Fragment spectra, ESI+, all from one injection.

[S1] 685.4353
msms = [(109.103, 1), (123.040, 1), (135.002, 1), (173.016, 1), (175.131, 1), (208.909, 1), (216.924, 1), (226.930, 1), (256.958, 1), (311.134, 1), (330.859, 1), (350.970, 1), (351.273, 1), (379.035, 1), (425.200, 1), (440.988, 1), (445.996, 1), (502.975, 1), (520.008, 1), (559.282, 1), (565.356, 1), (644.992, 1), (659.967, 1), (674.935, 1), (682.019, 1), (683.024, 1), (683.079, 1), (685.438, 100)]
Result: Composition C42H63NaO4P+; not identified further. Another ion of the same compound would help confirm this. Observed at 10.0 min.

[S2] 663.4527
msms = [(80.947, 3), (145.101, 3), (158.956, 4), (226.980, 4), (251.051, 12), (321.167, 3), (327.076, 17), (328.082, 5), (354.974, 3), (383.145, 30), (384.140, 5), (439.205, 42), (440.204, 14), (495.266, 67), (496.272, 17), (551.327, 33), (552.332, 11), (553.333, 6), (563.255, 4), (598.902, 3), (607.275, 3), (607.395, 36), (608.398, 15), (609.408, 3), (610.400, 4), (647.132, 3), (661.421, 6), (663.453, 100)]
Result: [M+H]+ of C42H63O4P, probably Tris(2,4-di-tert-butylphenyl)phosphate, CC(C)(C)c1ccc(OP(=O)(Oc2ccc(C(C)(C)C)cc2C(C)(C)C)Oc2ccc(C(C)(C)C)cc2C(C)(C)C)c(C(C)(C)C)c1. Observed at 10.0 min.

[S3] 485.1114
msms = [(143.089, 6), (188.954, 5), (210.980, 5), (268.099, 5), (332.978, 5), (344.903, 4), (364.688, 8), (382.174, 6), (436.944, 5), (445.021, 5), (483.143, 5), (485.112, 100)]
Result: Ion formula probably C23H21F3N2NaO3S+. Another ion of the same compound would help confirm this. Observed at 6.8 min.

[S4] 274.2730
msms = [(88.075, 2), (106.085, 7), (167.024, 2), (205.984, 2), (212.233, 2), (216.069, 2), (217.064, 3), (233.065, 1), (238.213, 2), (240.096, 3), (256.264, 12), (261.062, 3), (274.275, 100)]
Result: Composition C16H36NO2+; not identified further. A better scan would help confirm this. Observed at 4.6 min.

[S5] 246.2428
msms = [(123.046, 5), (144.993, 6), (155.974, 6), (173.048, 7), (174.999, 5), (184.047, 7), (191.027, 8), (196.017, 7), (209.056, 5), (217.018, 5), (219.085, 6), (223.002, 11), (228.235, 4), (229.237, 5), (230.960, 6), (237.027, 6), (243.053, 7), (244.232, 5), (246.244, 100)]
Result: Ion formula probably C14H32NO2+. Observed at 3.9 min.

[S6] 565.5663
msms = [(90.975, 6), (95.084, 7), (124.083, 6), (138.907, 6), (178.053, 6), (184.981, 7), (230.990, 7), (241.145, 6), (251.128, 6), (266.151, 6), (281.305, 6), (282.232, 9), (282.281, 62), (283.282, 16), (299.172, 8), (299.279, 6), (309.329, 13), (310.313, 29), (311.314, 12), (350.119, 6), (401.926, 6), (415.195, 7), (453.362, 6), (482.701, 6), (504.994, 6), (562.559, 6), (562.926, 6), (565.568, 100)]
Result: Composition C36H73N2O2+; not identified further. A better scan would help confirm this. Observed at 8.6 min.

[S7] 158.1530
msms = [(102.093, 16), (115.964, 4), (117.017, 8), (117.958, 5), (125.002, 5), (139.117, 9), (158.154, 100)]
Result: Composition C9H20NO+; not identified further. A better scan would help confirm this. Observed at 4.2 min.

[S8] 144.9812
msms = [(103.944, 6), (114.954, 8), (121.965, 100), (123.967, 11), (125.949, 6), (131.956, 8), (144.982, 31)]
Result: Reads as inorganic or metal-containing ion. Observed at 9.4 min.

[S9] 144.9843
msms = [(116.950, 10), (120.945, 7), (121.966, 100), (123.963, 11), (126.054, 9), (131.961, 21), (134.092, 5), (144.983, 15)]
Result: Reads as inorganic or metal-containing ion. A better scan would help confirm this. Observed at 9.2 min.

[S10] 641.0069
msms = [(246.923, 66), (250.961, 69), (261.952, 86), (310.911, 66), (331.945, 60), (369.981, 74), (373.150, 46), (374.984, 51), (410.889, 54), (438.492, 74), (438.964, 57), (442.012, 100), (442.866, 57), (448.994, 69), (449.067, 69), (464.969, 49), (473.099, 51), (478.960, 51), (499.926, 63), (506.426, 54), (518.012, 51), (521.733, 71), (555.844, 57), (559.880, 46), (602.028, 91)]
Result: Reads as inorganic or metal-containing ion. Observed at 0.7 min.

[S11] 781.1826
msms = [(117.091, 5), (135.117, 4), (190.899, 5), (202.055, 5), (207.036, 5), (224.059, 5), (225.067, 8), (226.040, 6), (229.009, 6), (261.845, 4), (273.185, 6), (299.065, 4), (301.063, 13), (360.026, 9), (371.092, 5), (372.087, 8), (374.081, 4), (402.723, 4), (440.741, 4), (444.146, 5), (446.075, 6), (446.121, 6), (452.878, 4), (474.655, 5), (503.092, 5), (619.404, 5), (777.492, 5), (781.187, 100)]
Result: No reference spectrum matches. Formula: undetermined. Observed at 8.8 min.

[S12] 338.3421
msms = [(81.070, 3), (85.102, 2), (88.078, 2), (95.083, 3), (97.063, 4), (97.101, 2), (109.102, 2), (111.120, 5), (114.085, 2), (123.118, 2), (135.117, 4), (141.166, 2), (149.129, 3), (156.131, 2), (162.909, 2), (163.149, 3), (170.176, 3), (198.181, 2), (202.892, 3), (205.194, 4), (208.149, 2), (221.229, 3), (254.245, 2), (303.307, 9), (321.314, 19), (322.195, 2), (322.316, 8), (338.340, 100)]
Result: Composition C22H44NO+; not identified further. Observed at 8.2 min.

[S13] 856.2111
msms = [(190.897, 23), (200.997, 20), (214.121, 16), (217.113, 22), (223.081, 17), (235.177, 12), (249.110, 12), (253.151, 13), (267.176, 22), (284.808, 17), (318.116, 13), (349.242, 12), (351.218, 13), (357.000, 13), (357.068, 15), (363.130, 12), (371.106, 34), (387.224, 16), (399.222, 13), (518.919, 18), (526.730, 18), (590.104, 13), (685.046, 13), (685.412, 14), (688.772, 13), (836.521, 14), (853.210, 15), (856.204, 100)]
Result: Ion formula probably C42H40NaO18+. What was isolated is the M+1 isotope of that ion. Observed at 9.3 min.

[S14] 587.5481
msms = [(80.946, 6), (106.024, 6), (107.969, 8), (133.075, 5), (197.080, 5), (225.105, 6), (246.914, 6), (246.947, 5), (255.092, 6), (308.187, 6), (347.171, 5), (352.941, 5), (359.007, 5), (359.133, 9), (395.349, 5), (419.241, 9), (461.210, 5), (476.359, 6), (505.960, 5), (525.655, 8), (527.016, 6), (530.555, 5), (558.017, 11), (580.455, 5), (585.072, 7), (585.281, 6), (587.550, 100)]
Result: Ion formula probably C36H72N2NaO2+. Another ion of the same compound would help confirm this. Observed at 8.7 min.

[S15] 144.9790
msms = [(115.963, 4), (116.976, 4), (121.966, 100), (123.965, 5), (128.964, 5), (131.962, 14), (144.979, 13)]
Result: Reads as inorganic or metal-containing ion. A better scan would help confirm this. Observed at 9.6 min.

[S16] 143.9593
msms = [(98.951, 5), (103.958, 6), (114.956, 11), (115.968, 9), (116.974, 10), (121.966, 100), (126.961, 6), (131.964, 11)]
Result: Reads as inorganic or metal-containing ion. A better scan would help confirm this. Observed at 9.9 min.

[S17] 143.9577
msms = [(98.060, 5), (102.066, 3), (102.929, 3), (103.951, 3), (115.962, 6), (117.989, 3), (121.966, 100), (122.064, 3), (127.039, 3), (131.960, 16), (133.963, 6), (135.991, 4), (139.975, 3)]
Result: Reads as inorganic or metal-containing ion. A better scan would help confirm this. Observed at 9.8 min.

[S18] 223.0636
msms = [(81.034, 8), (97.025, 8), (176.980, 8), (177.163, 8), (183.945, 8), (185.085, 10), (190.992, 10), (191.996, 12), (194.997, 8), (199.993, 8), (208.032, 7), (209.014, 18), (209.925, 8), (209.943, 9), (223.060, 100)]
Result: Reads as siloxane background ion. A better scan would help confirm this. Observed at 4.2 min.

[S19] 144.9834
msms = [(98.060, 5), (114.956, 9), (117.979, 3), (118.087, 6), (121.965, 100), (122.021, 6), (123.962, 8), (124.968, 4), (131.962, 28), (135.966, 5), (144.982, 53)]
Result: Reads as inorganic or metal-containing ion. Observed at 9.7 min.

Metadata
Run details: blank injection
